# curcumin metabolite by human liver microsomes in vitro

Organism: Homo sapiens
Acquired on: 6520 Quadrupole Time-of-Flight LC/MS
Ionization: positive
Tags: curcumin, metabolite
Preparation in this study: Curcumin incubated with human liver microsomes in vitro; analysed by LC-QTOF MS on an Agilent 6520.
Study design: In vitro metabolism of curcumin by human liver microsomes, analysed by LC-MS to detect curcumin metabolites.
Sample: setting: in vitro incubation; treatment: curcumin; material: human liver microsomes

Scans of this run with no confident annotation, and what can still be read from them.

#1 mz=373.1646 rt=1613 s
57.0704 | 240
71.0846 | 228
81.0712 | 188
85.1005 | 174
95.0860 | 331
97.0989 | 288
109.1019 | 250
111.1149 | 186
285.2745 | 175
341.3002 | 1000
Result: Fragments with one fitting formula: 109.1019 C8H13+, 95.0860 C7H11+, 85.1005 C6H13+, 71.0846 C5H11+, 57.0704 C4H9+. No formula scored well. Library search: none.

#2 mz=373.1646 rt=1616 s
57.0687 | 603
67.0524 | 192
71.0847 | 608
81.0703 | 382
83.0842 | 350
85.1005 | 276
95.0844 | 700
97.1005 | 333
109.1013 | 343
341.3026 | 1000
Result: Fragments with one fitting formula: 109.1013 C8H13+, 97.1005 C7H13+, 85.1005 C6H13+, 81.0703 C6H9+, 71.0847 C5H11+, 57.0687 C4H9+. No formula scored well. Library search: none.

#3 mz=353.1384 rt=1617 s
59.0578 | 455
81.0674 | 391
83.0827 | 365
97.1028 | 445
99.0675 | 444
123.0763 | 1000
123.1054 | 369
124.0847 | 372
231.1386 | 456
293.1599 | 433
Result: No formula scored well. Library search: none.

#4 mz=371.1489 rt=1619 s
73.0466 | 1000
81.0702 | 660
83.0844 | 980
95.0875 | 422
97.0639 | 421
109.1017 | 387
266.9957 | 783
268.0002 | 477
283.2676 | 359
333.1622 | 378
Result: Fragments with one fitting formula: 109.1017 C8H13+, 83.0844 C6H11+, 81.0702 C6H9+. No formula scored well. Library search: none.

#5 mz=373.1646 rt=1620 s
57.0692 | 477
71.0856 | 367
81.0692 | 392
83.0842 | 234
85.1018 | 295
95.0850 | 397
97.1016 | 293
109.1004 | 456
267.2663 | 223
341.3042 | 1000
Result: Fragments with one fitting formula: 109.1004 C8H13+, 97.1016 C7H13+, 95.0850 C7H11+, 85.1018 C6H13+, 81.0692 C6H9+, 71.0856 C5H11+, 57.0692 C4H9+. No formula scored well. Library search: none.

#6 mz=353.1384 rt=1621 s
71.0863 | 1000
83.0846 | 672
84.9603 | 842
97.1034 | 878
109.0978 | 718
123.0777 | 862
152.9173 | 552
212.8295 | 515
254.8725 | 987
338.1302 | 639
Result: Fragments with one fitting formula: 83.0846 C6H11+, 71.0863 C5H11+. No formula scored well. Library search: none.

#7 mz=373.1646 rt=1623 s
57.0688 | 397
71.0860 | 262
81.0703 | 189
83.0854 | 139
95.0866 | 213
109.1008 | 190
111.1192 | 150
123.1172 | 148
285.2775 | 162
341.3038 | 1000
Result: Fragments with one fitting formula: 123.1172 C9H15+, 109.1008 C8H13+, 83.0854 C6H11+, 81.0703 C6H9+, 71.0860 C5H11+, 57.0688 C4H9+. No formula scored well. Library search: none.

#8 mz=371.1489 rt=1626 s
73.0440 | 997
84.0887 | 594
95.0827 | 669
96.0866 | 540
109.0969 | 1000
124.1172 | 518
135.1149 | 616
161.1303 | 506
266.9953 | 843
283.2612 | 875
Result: No formula scored well. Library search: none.

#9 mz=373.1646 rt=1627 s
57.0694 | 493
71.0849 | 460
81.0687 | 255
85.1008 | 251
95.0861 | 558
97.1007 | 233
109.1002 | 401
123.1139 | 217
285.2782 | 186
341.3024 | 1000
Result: Fragments with one fitting formula: 109.1002 C8H13+, 97.1007 C7H13+, 95.0861 C7H11+, 85.1008 C6H13+, 71.0849 C5H11+, 57.0694 C4H9+. No formula scored well. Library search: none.

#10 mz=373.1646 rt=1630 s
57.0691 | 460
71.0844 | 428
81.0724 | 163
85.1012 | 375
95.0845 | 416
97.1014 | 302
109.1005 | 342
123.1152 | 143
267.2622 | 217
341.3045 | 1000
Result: Fragments with one fitting formula: 109.1005 C8H13+, 97.1014 C7H13+, 95.0845 C7H11+, 85.1012 C6H13+, 71.0844 C5H11+, 57.0691 C4H9+. No formula scored well. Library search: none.

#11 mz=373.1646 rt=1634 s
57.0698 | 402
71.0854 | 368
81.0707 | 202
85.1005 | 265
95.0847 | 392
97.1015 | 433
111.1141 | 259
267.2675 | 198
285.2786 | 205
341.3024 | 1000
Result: Fragments with one fitting formula: 97.1015 C7H13+, 95.0847 C7H11+, 85.1005 C6H13+, 71.0854 C5H11+, 57.0698 C4H9+. No formula scored well. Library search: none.

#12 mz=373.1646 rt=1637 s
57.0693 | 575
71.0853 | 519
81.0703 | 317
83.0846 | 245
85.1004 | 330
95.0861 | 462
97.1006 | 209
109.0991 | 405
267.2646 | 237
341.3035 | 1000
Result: Fragments with one fitting formula: 97.1006 C7H13+, 95.0861 C7H11+, 85.1004 C6H13+, 83.0846 C6H11+, 81.0703 C6H9+, 71.0853 C5H11+, 57.0693 C4H9+. No formula scored well. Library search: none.

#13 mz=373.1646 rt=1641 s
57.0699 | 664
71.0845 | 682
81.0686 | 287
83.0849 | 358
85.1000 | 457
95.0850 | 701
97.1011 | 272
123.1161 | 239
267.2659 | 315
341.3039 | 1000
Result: Fragments with one fitting formula: 123.1161 C9H15+, 97.1011 C7H13+, 95.0850 C7H11+, 85.1000 C6H13+, 83.0849 C6H11+, 71.0845 C5H11+, 57.0699 C4H9+. No formula scored well. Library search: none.

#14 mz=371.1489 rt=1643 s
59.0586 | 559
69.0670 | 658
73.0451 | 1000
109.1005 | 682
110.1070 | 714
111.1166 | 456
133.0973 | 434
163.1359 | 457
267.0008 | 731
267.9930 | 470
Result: Fragments with one fitting formula: 111.1166 C8H15+, 109.1005 C8H13+. No formula scored well. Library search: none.

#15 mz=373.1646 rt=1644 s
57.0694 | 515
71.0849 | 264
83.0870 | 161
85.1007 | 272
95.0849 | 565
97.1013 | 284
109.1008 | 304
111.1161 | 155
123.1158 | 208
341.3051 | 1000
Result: Fragments with one fitting formula: 123.1158 C9H15+, 111.1161 C8H15+, 109.1008 C8H13+, 97.1013 C7H13+, 95.0849 C7H11+, 85.1007 C6H13+, 71.0849 C5H11+, 57.0694 C4H9+. No formula scored well. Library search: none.

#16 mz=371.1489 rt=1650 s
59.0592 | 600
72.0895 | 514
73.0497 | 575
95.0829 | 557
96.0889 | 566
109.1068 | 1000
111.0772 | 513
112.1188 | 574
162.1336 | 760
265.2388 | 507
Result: Fragments with one fitting formula: 59.0592 C2H7N2+. No formula scored well. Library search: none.

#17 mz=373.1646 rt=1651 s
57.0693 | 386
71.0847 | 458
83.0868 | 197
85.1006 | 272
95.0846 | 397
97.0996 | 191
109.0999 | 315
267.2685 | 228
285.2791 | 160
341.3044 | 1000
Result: Fragments with one fitting formula: 95.0846 C7H11+, 85.1006 C6H13+, 71.0847 C5H11+, 57.0693 C4H9+. No formula scored well. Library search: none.

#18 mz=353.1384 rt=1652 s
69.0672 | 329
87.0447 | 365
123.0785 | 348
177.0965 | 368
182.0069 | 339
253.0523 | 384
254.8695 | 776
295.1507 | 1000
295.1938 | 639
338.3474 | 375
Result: Fragments with one fitting formula: 87.0447 C4H7O2+. No formula scored well. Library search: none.

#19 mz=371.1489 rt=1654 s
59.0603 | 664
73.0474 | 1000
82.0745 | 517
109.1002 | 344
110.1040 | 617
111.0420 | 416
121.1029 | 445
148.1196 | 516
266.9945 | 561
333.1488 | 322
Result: Fragments with one fitting formula: 109.1002 C8H13+, 59.0603 C2H7N2+. No formula scored well. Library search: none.

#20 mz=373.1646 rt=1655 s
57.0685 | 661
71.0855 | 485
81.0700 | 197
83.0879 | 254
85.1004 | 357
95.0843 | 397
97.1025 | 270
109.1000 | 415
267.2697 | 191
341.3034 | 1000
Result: Fragments with one fitting formula: 109.1000 C8H13+, 85.1004 C6H13+, 81.0700 C6H9+, 71.0855 C5H11+. No formula scored well. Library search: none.

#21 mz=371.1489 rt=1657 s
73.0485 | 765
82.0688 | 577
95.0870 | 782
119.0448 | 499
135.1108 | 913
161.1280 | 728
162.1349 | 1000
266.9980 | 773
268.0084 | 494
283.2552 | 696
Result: No formula scored well. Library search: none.

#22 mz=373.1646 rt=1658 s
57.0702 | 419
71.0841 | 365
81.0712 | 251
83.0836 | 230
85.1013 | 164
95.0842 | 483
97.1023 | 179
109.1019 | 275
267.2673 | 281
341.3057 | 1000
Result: Fragments with one fitting formula: 109.1019 C8H13+, 85.1013 C6H13+, 57.0702 C4H9+. No formula scored well. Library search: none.

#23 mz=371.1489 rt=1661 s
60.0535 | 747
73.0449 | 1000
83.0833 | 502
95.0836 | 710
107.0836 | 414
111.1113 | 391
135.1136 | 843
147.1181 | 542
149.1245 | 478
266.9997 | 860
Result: No formula scored well. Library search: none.

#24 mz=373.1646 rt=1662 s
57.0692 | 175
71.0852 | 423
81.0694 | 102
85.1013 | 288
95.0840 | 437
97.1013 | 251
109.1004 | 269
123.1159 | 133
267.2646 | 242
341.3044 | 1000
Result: Fragments with one fitting formula: 123.1159 C9H15+, 109.1004 C8H13+, 97.1013 C7H13+, 85.1013 C6H13+, 81.0694 C6H9+, 71.0852 C5H11+, 57.0692 C4H9+. No formula scored well. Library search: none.

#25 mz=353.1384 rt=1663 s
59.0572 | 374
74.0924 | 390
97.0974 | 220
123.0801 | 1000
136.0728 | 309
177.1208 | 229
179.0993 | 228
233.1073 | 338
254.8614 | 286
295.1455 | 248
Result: Tentative composition C21H21O5+. Some main peaks are unassigned, so the spectrum may be mixed.

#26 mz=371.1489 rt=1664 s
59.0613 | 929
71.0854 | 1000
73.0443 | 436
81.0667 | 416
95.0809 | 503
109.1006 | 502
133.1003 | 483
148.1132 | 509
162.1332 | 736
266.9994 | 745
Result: Fragments with one fitting formula: 133.1003 C10H13+, 109.1006 C8H13+, 71.0854 C5H11+. No formula scored well. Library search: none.

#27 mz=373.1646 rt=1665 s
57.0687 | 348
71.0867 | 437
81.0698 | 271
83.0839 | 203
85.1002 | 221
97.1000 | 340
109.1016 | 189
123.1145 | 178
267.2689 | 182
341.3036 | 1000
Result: Fragments with one fitting formula: 109.1016 C8H13+, 97.1000 C7H13+, 85.1002 C6H13+, 81.0698 C6H9+, 57.0687 C4H9+. No formula scored well. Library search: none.

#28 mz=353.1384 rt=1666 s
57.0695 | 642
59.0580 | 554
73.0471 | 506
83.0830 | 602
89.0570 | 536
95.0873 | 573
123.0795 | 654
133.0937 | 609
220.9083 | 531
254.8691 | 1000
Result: Fragments with one fitting formula: 57.0695 C4H9+. No formula scored well. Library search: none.

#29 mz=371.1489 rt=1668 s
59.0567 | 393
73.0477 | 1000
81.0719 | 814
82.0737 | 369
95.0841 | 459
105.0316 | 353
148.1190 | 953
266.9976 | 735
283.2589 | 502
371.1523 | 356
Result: No formula scored well. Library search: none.

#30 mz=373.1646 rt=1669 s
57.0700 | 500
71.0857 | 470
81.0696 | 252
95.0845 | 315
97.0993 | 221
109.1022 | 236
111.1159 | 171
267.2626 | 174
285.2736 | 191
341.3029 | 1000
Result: Fragments with one fitting formula: 111.1159 C8H15+, 95.0845 C7H11+, 81.0696 C6H9+, 71.0857 C5H11+, 57.0700 C4H9+. No formula scored well. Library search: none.

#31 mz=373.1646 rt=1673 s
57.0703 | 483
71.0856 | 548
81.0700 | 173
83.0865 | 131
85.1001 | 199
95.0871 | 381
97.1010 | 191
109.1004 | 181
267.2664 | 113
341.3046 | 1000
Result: Fragments with one fitting formula: 109.1004 C8H13+, 97.1010 C7H13+, 85.1001 C6H13+, 81.0700 C6H9+, 71.0856 C5H11+, 57.0703 C4H9+. No formula scored well. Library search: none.

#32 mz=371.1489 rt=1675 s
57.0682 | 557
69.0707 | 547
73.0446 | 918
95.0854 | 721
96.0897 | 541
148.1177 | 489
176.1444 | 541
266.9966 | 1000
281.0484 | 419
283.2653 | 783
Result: Fragments with one fitting formula: 95.0854 C7H11+, 69.0707 C5H9+. No formula scored well. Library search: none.

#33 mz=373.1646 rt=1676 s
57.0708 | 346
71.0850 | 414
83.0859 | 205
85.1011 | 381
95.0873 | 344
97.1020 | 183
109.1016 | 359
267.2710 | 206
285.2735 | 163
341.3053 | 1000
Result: Fragments with one fitting formula: 109.1016 C8H13+, 85.1011 C6H13+, 83.0859 C6H11+, 71.0850 C5H11+. No formula scored well. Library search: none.

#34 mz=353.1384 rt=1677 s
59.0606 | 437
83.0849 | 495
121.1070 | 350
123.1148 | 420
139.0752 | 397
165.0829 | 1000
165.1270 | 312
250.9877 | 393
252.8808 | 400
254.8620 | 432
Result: Fragments with one fitting formula: 83.0849 C6H11+, 59.0606 C2H7N2+. No formula scored well. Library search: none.
